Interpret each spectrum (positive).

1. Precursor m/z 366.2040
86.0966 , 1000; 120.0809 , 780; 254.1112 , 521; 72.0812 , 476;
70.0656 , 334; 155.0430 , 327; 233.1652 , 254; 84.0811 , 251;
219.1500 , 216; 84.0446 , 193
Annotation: Tentatively Leu-Ala-Tyr, CC(C)CC(N)C(=O)NC(C)C(=O)NC(Cc1ccc(O)cc1)C(=O)O or a related isomer (C18H27N3O5, [M+H]+). A better scan would help confirm this. Confidence 0.50. RT 1.8 min.
Assigned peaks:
  70.0656 C4H8N+
  72.0812 C4H10N+
  84.0446 C4H6NO+
  84.0811 C5H10N+
  86.0966 C5H12N+
  120.0809 C8H10N+
  219.1500 C13H19N2O+
  233.1652 C14H21N2O+

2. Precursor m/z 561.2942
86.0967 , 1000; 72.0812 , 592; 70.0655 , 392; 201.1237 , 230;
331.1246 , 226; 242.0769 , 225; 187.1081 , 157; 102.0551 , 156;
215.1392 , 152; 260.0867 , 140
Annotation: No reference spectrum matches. No formula scored well. Low-mass fragments fit 102.0551 C4H8NO2+, 86.0967 C5H12N+, 72.0812 C4H10N+, 70.0655 C4H8N+. Often a marker: 86.0967 (leucine or isoleucine immonium), 70.0655 (proline immonium); isomers are possible. RT 2.0 min.

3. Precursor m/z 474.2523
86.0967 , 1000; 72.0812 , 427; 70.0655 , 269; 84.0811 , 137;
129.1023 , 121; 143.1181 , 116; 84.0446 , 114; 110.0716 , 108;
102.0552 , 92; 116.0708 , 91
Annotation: Likely formula C20H35N5O8 ([M+H]+, ion C20H36N5O8+). Confidence 0.75. RT 1.9 min.
Assigned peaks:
  70.0655 C4H8N+
  72.0812 C4H10N+
  84.0446 C4H6NO+
  84.0811 C5H10N+
  86.0967 C5H12N+
  102.0552 C4H8NO2+
  110.0716 C5H8N3+
  116.0708 C5H10NO2+
  129.1023 C6H13N2O+
  143.1181 C7H15N2O+

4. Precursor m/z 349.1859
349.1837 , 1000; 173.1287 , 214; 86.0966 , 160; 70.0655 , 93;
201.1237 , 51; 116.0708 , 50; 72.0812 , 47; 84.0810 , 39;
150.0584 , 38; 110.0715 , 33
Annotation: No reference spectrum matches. No formula scored well. Low-mass fragments fit 116.0708 C5H10NO2+, 86.0966 C5H12N+, 84.0810 C5H10N+, 72.0812 C4H10N+, 70.0655 C4H8N+. Often a marker: 86.0966 (leucine or isoleucine immonium), 84.0810 (lysine or pipecolate immonium), 70.0655 (proline immonium); isomers are possible. RT 1.9 min.

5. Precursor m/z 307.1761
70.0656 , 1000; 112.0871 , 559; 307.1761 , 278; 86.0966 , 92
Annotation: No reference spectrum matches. Candidate ion formulas, none certain: C15H23N4O3+, score 0.58. Assuming C15H23N4O3+: fragment formulas: 112.0871 C5H10N3+, 86.0966 C5H12N+, 70.0656 C4H8N+. RT 1.9 min.

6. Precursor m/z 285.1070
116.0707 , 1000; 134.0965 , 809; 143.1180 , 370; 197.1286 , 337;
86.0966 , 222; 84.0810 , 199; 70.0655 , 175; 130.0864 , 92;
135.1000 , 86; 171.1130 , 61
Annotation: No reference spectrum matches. Candidate ion formulas, none certain: C12H17N2O6+, score 0.56. Top candidate: [M+H]+ of C12H16N2O6. Assuming C12H17N2O6+: main product ions: 197.1286 C10H17N2O2+, 171.1130 C8H15N2O2+, 134.0965 C9H12N+, 130.0864 C6H12NO2+, 116.0707 C5H10NO2+, 86.0966 C5H12N+, 84.0810 C5H10N+, 70.0655 C4H8N+. RT 1.8 min.

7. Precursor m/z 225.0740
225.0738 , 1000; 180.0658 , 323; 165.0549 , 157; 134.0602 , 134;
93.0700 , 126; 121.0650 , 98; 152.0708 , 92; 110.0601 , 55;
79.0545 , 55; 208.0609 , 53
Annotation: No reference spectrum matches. No formula scored well. Low-mass fragments fit 93.0700 C7H9+, 79.0545 C6H7+. RT 1.8 min.

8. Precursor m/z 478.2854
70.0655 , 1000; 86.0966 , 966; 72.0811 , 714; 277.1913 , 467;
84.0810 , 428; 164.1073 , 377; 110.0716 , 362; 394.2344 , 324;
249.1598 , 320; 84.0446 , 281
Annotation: Best ion formula, uncertain: C20H40N5O8+. This ion alone may not settle the call. Confidence 0.74. RT 1.8 min.
Assigned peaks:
  70.0655 C4H8N+
  72.0811 C4H10N+
  84.0446 C4H6NO+
  84.0810 C5H10N+
  86.0966 C5H12N+
  110.0716 C5H8N3+
  164.1073 C10H14NO+
  249.1598 C14H21N2O2+

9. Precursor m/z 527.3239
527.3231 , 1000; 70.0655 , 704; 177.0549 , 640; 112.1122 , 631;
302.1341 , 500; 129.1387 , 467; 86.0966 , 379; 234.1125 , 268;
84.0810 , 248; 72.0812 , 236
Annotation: Likely formula C29H42N4O5 ([M+H]+, ion C29H43N4O5+). A better scan would help confirm this. Confidence 0.85. RT 1.9 min.
Assigned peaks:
  70.0655 C4H8N+
  72.0812 C4H10N+
  84.0810 C5H10N+
  86.0966 C5H12N+
  112.1122 C7H14N+
  129.1387 C7H17N2+
  177.0549 C10H9O3+
  234.1125 C13H16NO3+
  527.3231 C29H43N4O5+ precursor

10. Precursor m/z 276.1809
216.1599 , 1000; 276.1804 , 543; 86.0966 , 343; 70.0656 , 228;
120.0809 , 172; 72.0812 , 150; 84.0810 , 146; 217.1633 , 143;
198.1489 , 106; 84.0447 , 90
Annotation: Likely formula C13H25NO5 ([M+H]+, ion C13H26NO5+). Confidence 0.83. RT 2.0 min.
Assigned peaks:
  70.0656 C4H8N+
  72.0812 C4H10N+
  84.0447 C4H6NO+
  84.0810 C5H10N+
  86.0966 C5H12N+
  120.0809 C8H10N+
  198.1489 C11H20NO2+
  216.1599 C11H22NO3+
  276.1804 C13H26NO5+ precursor

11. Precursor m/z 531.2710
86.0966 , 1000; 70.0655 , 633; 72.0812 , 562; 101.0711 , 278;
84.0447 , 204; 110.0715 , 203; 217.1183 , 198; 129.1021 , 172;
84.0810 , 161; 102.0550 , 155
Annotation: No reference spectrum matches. Candidate ion formulas, none certain: C28H39N2O8+, score 0.09. Low-mass fragments fit 102.0550 C4H8NO2+, 101.0711 C4H9N2O+, 86.0966 C5H12N+, 84.0810 C5H10N+, 84.0447 C4H6NO+, 72.0812 C4H10N+, 70.0655 C4H8N+. Often a marker: 86.0966 (leucine or isoleucine immonium), 84.0810 (lysine or pipecolate immonium), 84.0447 (glutamate or glutamine fragment); isomers are possible. RT 1.9 min.

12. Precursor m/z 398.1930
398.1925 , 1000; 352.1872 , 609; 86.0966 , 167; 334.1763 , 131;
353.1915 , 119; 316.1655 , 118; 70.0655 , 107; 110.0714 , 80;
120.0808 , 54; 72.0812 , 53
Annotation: Best ion formula, uncertain: C18H28N3O7+. Confidence 0.72. RT 2.0 min.
Assigned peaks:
  70.0655 C4H8N+
  72.0812 C4H10N+
  86.0966 C5H12N+
  110.0714 C5H8N3+
  120.0808 C8H10N+
  316.1655 C17H22N3O3+
  334.1763 C17H24N3O4+
  352.1872 C17H26N3O5+
  398.1925 C18H28N3O7+ precursor

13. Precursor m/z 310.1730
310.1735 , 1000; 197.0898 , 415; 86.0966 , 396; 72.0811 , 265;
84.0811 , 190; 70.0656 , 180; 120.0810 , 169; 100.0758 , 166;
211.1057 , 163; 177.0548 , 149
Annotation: Likely formula C13H25N3O4 ([M+Na]+, ion C13H25N3NaO4+). Confidence 0.89. RT 1.9 min.
Assigned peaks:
  70.0656 C4H8N+
  72.0811 C4H10N+
  84.0811 C5H10N+
  86.0966 C5H12N+
  100.0758 C5H10NO+
  120.0810 C8H10N+
  197.0898 C7H14N2NaO3+
  211.1057 C8H16N2NaO3+
  310.1735 C13H25N3NaO4+ precursor

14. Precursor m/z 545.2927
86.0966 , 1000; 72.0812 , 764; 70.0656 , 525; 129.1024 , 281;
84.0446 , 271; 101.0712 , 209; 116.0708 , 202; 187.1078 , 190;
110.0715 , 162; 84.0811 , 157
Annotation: Likely formula C23H40N6O9 ([M+H]+, ion C23H41N6O9+). A better scan would help confirm this. Confidence 0.71. RT 2.0 min.
Assigned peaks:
  70.0656 C4H8N+
  72.0812 C4H10N+
  84.0446 C4H6NO+
  84.0811 C5H10N+
  86.0966 C5H12N+
  101.0712 C4H9N2O+
  110.0715 C5H8N3+
  116.0708 C5H10NO2+
  129.1024 C6H13N2O+
  187.1078 C8H15N2O3+

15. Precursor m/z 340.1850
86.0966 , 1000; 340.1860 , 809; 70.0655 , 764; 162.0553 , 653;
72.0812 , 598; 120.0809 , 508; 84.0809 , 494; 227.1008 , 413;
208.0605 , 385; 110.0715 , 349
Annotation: Likely formula C14H27N3O5 ([M+Na]+, ion C14H27N3NaO5+). This ion alone may not settle the call. Confidence 0.83. RT 1.8 min.
Assigned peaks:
  70.0655 C4H8N+
  72.0812 C4H10N+
  84.0809 C5H10N+
  86.0966 C5H12N+
  110.0715 C5H8N3+
  120.0809 C8H10N+
  162.0553 C9H8NO2+
  227.1008 C8H16N2NaO4+
  340.1860 C14H27N3NaO5+ precursor

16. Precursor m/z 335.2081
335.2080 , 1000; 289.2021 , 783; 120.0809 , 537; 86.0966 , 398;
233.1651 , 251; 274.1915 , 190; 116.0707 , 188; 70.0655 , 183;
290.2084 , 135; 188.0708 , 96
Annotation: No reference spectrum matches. Candidate ion formulas, none certain: C17H27N4O3+, score 0.64. Top candidate: [M+H]+ of C17H26N4O3. Assuming C17H27N4O3+: main product ions: 289.2021 C16H25N4O+, 274.1915 C16H24N3O+, 233.1651 C14H21N2O+, 188.0708 C11H10NO2+, 120.0809 C8H10N+, 116.0707 C5H10NO2+, 86.0966 C5H12N+, 70.0655 C4H8N+. Precursor loses CH2O2 to 289.2021. RT 2.0 min.

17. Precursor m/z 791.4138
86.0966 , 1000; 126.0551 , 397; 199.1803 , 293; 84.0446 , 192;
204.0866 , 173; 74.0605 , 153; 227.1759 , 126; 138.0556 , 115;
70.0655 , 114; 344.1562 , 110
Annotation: Likely formula C33H58N8O14 ([M+H]+, ion C33H59N8O14+). Confidence 0.75. RT 1.8 min.
Assigned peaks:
  70.0655 C4H8N+
  74.0605 C3H8NO+
  84.0446 C4H6NO+
  86.0966 C5H12N+
  126.0551 C6H8NO2+
  138.0556 C7H8NO2+
  199.1803 C11H23N2O+
  204.0866 C8H14NO5+
  227.1759 C12H23N2O2+

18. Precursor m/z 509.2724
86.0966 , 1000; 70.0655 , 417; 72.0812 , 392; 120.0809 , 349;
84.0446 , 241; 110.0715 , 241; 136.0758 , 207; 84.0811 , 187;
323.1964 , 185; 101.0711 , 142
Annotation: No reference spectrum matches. No formula scored well. Low-mass fragments fit 120.0809 C8H10N+, 101.0711 C4H9N2O+, 86.0966 C5H12N+, 84.0811 C5H10N+, 84.0446 C4H6NO+, 72.0812 C4H10N+, 70.0655 C4H8N+. Often a marker: 120.0809 (phenylalanine immonium), 86.0966 (leucine or isoleucine immonium), 84.0811 (lysine or pipecolate immonium); isomers are possible. RT 2.0 min.

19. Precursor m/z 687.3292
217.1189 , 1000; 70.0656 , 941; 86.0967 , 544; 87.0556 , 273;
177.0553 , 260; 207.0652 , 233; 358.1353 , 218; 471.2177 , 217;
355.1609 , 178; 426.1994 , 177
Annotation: Likely formula C28H46N8O12 ([M+H]+, ion C28H47N8O12+). Confidence 0.84. RT 1.8 min.
Assigned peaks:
  70.0656 C4H8N+
  86.0967 C5H12N+
  87.0556 C3H7N2O+
  177.0553 C10H9O3+
  207.0652 C11H11O4+

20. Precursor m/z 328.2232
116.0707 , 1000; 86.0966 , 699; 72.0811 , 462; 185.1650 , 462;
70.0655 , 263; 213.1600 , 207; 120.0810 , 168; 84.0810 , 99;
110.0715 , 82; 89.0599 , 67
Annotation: Tentatively Leu-Val-Pro, CC(C)CC(N)C(=O)NC(C(=O)N1CCCC1C(=O)O)C(C)C or a related isomer (C16H29N3O4, [M+H]+). Likely class: Carboxylic acids and derivatives. Confidence 0.52. RT 1.9 min.
Ranked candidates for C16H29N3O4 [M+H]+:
  Ile-Val-Pro, CCC(C)C(N)C(=O)NC(C(=O)N1CCCC1C(=O)O)C(C)C: 10%
  Val-Ile-Pro, CCC(C)C(NC(=O)C(N)C(C)C)C(=O)N1CCCC1C(=O)O: 8%
  Leu-Val-Pro, CC(C)CC(N)C(=O)NC(C(=O)N1CCCC1C(=O)O)C(C)C: 6%
  Val-Leu-Pro, CC(C)CC(NC(=O)C(N)C(C)C)C(=O)N1CCCC1C(=O)O: 4%
  not listed: 72%
Assigned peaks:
  70.0655 C4H8N+
  72.0811 C4H10N+
  84.0810 C5H10N+
  86.0966 C5H12N+
  110.0715 C5H8N3+
  116.0707 C5H10NO2+
  120.0810 C8H10N+
  185.1650 C10H21N2O+
  213.1600 C11H21N2O2+

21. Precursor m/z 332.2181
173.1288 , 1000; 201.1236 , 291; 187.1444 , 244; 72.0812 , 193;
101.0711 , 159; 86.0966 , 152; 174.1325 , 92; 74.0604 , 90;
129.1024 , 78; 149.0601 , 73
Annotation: Likely formula C15H29N3O5 ([M+H]+, ion C15H30N3O5+). Confidence 0.98. RT 1.9 min.
Ranked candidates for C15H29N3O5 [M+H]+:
  Thr-Val-Ile, CCC(C)C(NC(=O)C(NC(=O)C(N)C(C)O)C(C)C)C(=O)O: 19%
  Thr-Val-Leu, CC(C)CC(NC(=O)C(NC(=O)C(N)C(C)O)C(C)C)C(=O)O: 17%
  not listed: 64%
Assigned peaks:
  72.0812 C4H10N+
  74.0604 C3H8NO+
  86.0966 C5H12N+
  101.0711 C4H9N2O+
  129.1024 C6H13N2O+
  149.0601 C9H9O2+
  173.1288 C8H17N2O2+
  187.1444 C9H19N2O2+
  201.1236 C9H17N2O3+

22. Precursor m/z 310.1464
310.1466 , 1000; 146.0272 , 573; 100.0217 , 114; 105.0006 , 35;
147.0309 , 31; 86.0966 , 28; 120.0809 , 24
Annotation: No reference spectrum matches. Candidate ion formulas, none certain: C16H24NO3S+, score 0.90. Top candidate: [M+H]+ of C16H23NO3S. Assuming C16H24NO3S+: peaks explained: 146.0272 C5H8NO2S+, 120.0809 C8H10N+, 105.0006 C3H5O2S+, 100.0217 C4H6NS+, 86.0966 C5H12N+. RT 1.8 min.

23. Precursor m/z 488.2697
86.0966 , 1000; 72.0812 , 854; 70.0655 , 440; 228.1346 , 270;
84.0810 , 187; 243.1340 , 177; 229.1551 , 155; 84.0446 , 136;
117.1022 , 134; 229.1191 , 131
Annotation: Likely formula C21H37N5O8 ([M+H]+, ion C21H38N5O8+). Confidence 0.88. RT 1.9 min.
Ranked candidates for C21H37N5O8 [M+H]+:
  CC(C)CC(NC(=O)C(CCC(=O)O)NC(=O)C(CCC(N)=O)NC(=O)C(N)C(C)C)C(=O)O (in silico): 9%
  CCC(C)C(NC(=O)C(CCC(=O)O)NC(=O)C(CCC(N)=O)NC(=O)C(N)C(C)C)C(=O)O (in silico): 4%
  not listed: 87%
Assigned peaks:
  70.0655 C4H8N+
  72.0812 C4H10N+
  84.0446 C4H6NO+
  84.0810 C5H10N+
  86.0966 C5H12N+
  117.1022 C5H13N2O+
  228.1346 C10H18N3O3+
  229.1191 C10H17N2O4+
  229.1551 C11H21N2O3+
  243.1340 C11H19N2O4+

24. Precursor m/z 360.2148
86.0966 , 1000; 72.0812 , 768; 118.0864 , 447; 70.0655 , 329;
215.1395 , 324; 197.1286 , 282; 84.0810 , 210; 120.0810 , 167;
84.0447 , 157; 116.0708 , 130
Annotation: Tentatively Glu-Ile-Val, CCC(C)C(NC(=O)C(N)CCC(=O)O)C(=O)NC(C(=O)O)C(C)C or a related isomer (C16H29N3O6, [M+H]+). Confidence 0.51. RT 1.9 min.
Ranked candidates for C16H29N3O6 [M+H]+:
  Glu-Ile-Val, CCC(C)C(NC(=O)C(N)CCC(=O)O)C(=O)NC(C(=O)O)C(C)C: 34%
  Glu-Leu-Val, CC(C)CC(NC(=O)C(N)CCC(=O)O)C(=O)NC(C(=O)O)C(C)C: 9%
  not listed: 57%
Assigned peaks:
  70.0655 C4H8N+
  72.0812 C4H10N+
  84.0447 C4H6NO+
  84.0810 C5H10N+
  86.0966 C5H12N+
  116.0708 C5H10NO2+
  118.0864 C5H12NO2+
  120.0810 C8H10N+
  197.1286 C10H17N2O2+
  215.1395 C10H19N2O3+

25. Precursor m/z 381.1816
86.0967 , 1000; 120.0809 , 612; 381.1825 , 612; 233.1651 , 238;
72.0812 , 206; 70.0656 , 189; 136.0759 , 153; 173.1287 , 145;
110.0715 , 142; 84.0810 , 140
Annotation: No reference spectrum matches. Candidate ion formulas, none certain: C22H25N2O4+, score 0.41. Low-mass fragments fit 120.0809 C8H10N+, 86.0967 C5H12N+, 84.0810 C5H10N+, 72.0812 C4H10N+, 70.0656 C4H8N+. Often a marker: 120.0809 (phenylalanine immonium), 86.0967 (leucine or isoleucine immonium), 70.0656 (proline immonium); isomers are possible. RT 2.0 min.

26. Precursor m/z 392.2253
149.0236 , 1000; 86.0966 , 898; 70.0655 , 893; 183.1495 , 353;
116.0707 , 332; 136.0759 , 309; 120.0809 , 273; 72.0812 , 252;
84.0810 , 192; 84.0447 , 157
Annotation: Best ion formula, uncertain: C22H34NO3S+. The call may need more than this one scan. Confidence 0.62. RT 2.0 min.
Assigned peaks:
  70.0655 C4H8N+
  72.0812 C4H10N+
  84.0447 C4H6NO+
  84.0810 C5H10N+
  86.0966 C5H12N+
  116.0707 C5H10NO2+
  120.0809 C8H10N+
  136.0759 C8H10NO+
  149.0236 C8H5O3+

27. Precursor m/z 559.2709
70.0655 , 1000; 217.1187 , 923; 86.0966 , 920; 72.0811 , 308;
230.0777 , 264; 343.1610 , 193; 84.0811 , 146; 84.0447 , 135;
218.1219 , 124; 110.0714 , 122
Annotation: Likely formula C23H38N6O10 ([M+H]+, ion C23H39N6O10+). Confidence 0.77. RT 1.8 min.
Assigned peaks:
  70.0655 C4H8N+
  72.0811 C4H10N+
  84.0447 C4H6NO+
  84.0811 C5H10N+
  86.0966 C5H12N+
  110.0714 C5H8N3+
  230.0777 C8H12N3O5+

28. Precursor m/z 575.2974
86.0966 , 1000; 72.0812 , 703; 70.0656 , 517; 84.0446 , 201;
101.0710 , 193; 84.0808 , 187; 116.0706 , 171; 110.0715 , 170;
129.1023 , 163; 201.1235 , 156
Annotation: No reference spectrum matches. No formula scored well. Low-mass fragments fit 116.0706 C5H10NO2+, 101.0710 C4H9N2O+, 86.0966 C5H12N+, 84.0808 C5H10N+, 84.0446 C4H6NO+, 72.0812 C4H10N+, 70.0656 C4H8N+. Often a marker: 86.0966 (leucine or isoleucine immonium), 84.0808 (lysine or pipecolate immonium), 84.0446 (glutamate or glutamine fragment); isomers are possible. RT 1.9 min.

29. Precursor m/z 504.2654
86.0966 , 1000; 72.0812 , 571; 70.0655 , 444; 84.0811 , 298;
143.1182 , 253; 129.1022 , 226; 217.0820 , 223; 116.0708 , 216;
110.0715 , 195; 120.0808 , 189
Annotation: Best ion formula, uncertain: C21H38N5O9+. The call may need more than this one scan. Confidence 0.56. RT 2.0 min.
Assigned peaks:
  70.0655 C4H8N+
  72.0812 C4H10N+
  84.0811 C5H10N+
  86.0966 C5H12N+
  110.0715 C5H8N3+
  116.0708 C5H10NO2+
  120.0808 C8H10N+
  129.1022 C6H13N2O+
  143.1182 C7H15N2O+
  217.0820 C8H13N2O5+

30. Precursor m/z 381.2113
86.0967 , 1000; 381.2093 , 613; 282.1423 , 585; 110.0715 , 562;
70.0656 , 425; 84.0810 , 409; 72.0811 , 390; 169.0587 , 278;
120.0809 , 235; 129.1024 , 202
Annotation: Likely formula C16H30N4O5 ([M+Na]+, ion C16H30N4NaO5+). Confidence 0.77. RT 1.9 min.
Ranked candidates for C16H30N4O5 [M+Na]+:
  Ile-Gln-Val, CCC(C)C(N)C(=O)NC(CCC(N)=O)C(=O)NC(C(=O)O)C(C)C: 14%
  Leu-Gln-Val, CC(C)CC(N)C(=O)NC(CCC(N)=O)C(=O)NC(C(=O)O)C(C)C: 3%
  not listed: 83%
Assigned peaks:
  70.0656 C4H8N+
  72.0811 C4H10N+
  84.0810 C5H10N+
  86.0967 C5H12N+
  110.0715 C5H8N3+
  120.0809 C8H10N+
  129.1024 C6H13N2O+
  169.0587 C5H10N2NaO3+
  282.1423 C11H21N3NaO4+
  381.2093 C16H30N4NaO5+ precursor

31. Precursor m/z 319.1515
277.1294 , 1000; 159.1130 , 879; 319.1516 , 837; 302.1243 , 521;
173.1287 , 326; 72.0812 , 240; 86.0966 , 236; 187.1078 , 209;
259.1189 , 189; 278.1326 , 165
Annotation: Best ion formula, uncertain: C14H19N6O3+. A better scan would help confirm this. Confidence 0.73. RT 1.8 min.
Assigned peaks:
  72.0812 C4H10N+
  86.0966 C5H12N+
  159.1130 C7H15N2O2+
  187.1078 C8H15N2O3+
  259.1189 C13H15N4O2+
  277.1294 C13H17N4O3+
  302.1243 C14H16N5O3+
  319.1516 C14H19N6O3+ precursor

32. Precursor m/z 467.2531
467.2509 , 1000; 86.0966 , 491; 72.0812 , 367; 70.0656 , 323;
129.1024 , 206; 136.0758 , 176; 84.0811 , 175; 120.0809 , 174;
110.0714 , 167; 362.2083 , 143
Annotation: Best ion formula, uncertain: C22H35N4O7+. Confidence 0.72. RT 1.9 min.
Assigned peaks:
  70.0656 C4H8N+
  72.0812 C4H10N+
  84.0811 C5H10N+
  86.0966 C5H12N+
  110.0714 C5H8N3+
  120.0809 C8H10N+
  129.1024 C6H13N2O+
  136.0758 C8H10NO+
  362.2083 C19H28N3O4+
  467.2509 C22H35N4O7+ precursor

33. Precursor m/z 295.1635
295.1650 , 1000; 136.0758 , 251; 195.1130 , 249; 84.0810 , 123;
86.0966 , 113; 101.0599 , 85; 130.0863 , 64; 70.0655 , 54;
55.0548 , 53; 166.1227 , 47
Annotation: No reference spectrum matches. Candidate ion formulas, none certain: C15H23N2O4+, score 0.13. Low-mass fragments fit 86.0966 C5H12N+, 84.0810 C5H10N+, 70.0655 C4H8N+, 55.0548 C4H7+. Often a marker: 86.0966 (leucine or isoleucine immonium), 84.0810 (lysine or pipecolate immonium), 70.0655 (proline immonium); isomers are possible. RT 1.8 min.

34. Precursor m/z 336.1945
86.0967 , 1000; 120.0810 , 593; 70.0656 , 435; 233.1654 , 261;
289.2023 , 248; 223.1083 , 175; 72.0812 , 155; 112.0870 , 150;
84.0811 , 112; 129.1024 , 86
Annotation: Tentatively Phe-Leu-Gly, CC(C)CC(NC(=O)C(N)Cc1ccccc1)C(=O)NCC(=O)O or a related isomer (C17H25N3O4, [M+H]+). Confidence 0.52. RT 2.0 min.
Assigned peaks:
  70.0656 C4H8N+
  72.0812 C4H10N+
  84.0811 C5H10N+
  86.0967 C5H12N+
  112.0870 C5H10N3+
  120.0810 C8H10N+
  129.1024 C6H13N2O+
  223.1083 C11H15N2O3+
  233.1654 C14H21N2O+

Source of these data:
Sample origin: Mus musculus
MS platform: Q Exactive
Run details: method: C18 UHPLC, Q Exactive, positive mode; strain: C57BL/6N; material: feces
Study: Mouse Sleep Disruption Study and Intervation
